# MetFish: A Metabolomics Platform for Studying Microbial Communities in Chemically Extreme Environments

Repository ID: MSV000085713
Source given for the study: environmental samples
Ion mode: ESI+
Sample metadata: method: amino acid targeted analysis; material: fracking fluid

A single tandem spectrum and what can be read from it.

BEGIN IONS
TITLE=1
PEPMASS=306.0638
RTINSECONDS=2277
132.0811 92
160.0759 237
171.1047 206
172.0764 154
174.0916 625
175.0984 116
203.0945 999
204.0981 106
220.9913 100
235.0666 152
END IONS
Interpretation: Fragments with one fitting formula: 132.0811 C9H10N+. Formula candidates: C14H13ClN3O3+ 0.10.
